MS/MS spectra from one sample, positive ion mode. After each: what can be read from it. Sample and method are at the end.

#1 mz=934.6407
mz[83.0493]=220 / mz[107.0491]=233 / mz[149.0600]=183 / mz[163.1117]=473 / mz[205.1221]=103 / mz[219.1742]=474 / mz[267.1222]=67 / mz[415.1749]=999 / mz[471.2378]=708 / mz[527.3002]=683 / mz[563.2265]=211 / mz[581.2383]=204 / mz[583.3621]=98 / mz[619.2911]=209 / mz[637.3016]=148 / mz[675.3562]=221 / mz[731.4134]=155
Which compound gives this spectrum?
Assigned ions: 527.3002 C31H43O7+, 471.2378 C27H35O7+, 415.1749 C23H27O7+. Likely CC(C)(C)c1cc(CCC(=O)OCC(CO)(COC(=O)CCc2cc(C(C)(C)C)c(O)c(C(C)(C)C)c2)COC(=O)CCc2cc(C(C)(C)C)c(O)c(C(C)(C)C)c2)cc(C(C)(C)C)c1O (C56H84O10, [M+NH4]+). Confidence 0.74. Eluted at 358 s.
Chance of each structure for C56H84O10 [M+NH4]+: CC(C)(C)c1cc(CCC(=O)OCC(CO)(COC(=O)CCc2cc(C(C)(C)C)c(O)c(C(C)(C)C)c2)COC(=O)CCc2cc(C(C)(C)C)c(O)c(C(C)(C)C)c2)cc(C(C)(C)C)c1O, p=74%; other, p=26%

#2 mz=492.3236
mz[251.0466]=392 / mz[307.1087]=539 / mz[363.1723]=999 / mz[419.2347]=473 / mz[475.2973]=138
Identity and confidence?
Fragments: 419.2347 C24H36O4P+, 363.1723 C20H28O4P+, 307.1087 C16H20O4P+. [M+NH4]+ of C28H43O4P; best candidate, uncertain: bis(2,4-ditert-butylphenyl) hydrogen phosphate, CC(C)(C)c1ccc(OP(=O)(O)Oc2ccc(C(C)(C)C)cc2C(C)(C)C)c(C(C)(C)C)c1. Likely class: Organic phosphoric acids and derivatives. Confidence 0.64. Eluted at 355 s.
Chance of each structure for C28H43O4P [M+NH4]+: bis(2,4-ditert-butylphenyl) hydrogen phosphate, CC(C)(C)c1ccc(OP(=O)(O)Oc2ccc(C(C)(C)C)cc2C(C)(C)C)c(C(C)(C)C)c1, p=64%; bis(2,6-ditert-butylphenyl) hydrogen phosphate, CC(C)(C)c1cccc(C(C)(C)C)c1OP(=O)(O)Oc1c(C(C)(C)C)cccc1C(C)(C)C, p=4%; bis(3,5-ditert-butylphenyl) hydrogen phosphate, CC(C)(C)c1cc(OP(=O)(O)Oc2cc(C(C)(C)C)cc(C(C)(C)C)c2)cc(C(C)(C)C)c1, p=3%; other, p=29%

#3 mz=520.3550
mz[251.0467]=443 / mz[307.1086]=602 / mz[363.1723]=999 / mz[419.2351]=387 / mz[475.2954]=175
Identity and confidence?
Main product ions: 475.2954 C28H44O4P+, 419.2351 C24H36O4P+, 363.1723 C20H28O4P+, 307.1086 C16H20O4P+, 251.0467 C12H12O4P+. [M+NH4]+ of C30H47O4P; best candidate, uncertain: bis(2,4-ditert-butylphenyl) ethyl phosphate, CCOP(=O)(Oc1ccc(C(C)(C)C)cc1C(C)(C)C)Oc1ccc(C(C)(C)C)cc1C(C)(C)C. Confidence 0.65. Eluted at 355 s.
Chance of each structure for C30H47O4P [M+NH4]+: bis(2,4-ditert-butylphenyl) ethyl phosphate, CCOP(=O)(Oc1ccc(C(C)(C)C)cc1C(C)(C)C)Oc1ccc(C(C)(C)C)cc1C(C)(C)C, p=65%; other, p=35%

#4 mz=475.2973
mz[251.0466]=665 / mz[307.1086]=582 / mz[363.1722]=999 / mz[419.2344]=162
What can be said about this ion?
Assigned ions: 363.1722 C20H28O4P+, 251.0466 C12H12O4P+. [M+H]+ of C28H43O4P; best candidate, uncertain: bis(2,4-ditert-butylphenyl) hydrogen phosphate, CC(C)(C)c1ccc(OP(=O)(O)Oc2ccc(C(C)(C)C)cc2C(C)(C)C)c(C(C)(C)C)c1. Likely class: Organic phosphoric acids and derivatives. Confidence 0.59. Eluted at 355 s.
Chance of each structure for C28H43O4P [M+H]+: bis(2,4-ditert-butylphenyl) hydrogen phosphate, CC(C)(C)c1ccc(OP(=O)(O)Oc2ccc(C(C)(C)C)cc2C(C)(C)C)c(C(C)(C)C)c1, p=59%; other, p=41%

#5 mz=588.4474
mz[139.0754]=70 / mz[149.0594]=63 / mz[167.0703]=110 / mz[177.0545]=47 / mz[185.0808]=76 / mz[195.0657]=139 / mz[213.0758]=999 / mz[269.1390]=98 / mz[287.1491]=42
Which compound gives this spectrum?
Fragments: 269.1390 C14H21O5+, 213.0758 C10H13O5+, 195.0657 C10H11O4+, 185.0808 C9H13O4+, 167.0703 C9H11O3+, 139.0754 C8H11O2+. C32H62NO8+; most likely C32H58O8 as [M+NH4]+. No structure assigned. Likely class: Carboxylic acids and derivatives. Confidence 0.88. Eluted at 363 s.
Chance of each structure for C32H58O8 [M+NH4]+: tris(2-ethylhexyl) 2-acetyloxypropane-1,2,3-tricarboxylate, CCCCC(CC)COC(=O)CC(CC(=O)OCC(CC)CCCC)(OC(C)=O)C(=O)OCC(CC)CCCC, p=27%; other, p=73%

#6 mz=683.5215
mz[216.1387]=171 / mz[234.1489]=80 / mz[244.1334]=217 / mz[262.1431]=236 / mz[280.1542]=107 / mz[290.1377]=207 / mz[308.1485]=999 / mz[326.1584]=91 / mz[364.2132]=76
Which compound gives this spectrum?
Fragment formulas: 308.1485 C16H22NO5+, 262.1431 C15H20NO3+. Best ion formula, uncertain: C38H71N2O8+. Confidence 0.58. Eluted at 364 s.

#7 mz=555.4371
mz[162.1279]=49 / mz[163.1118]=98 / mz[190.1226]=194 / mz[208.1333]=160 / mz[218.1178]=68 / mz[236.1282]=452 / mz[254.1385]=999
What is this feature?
Main product ions: 254.1385 C13H20NO4+, 236.1282 C13H18NO3+, 208.1333 C12H18NO2+, 190.1226 C12H16NO+. Best ion formula, uncertain: C31H59N2O6+. Confidence 0.57. Eluted at 353 s.

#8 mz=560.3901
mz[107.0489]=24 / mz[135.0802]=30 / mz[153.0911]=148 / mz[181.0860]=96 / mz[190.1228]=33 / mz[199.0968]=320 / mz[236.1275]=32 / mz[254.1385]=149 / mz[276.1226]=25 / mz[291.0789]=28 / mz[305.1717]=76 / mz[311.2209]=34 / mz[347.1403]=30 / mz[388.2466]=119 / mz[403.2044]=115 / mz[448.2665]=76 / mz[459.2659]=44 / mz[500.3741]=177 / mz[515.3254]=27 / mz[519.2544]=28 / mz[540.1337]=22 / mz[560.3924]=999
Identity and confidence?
Small ions: 135.0802 C9H11O+, 107.0489 C7H7O+. Eluted at 352 s.

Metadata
Species: Zea mays, Bacillus subtilis
Instrument: Q-Exactive
Preparation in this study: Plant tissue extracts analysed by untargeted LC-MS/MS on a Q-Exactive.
Time: time point T2
Material: root
Title: Corn Time Laps II
Keywords: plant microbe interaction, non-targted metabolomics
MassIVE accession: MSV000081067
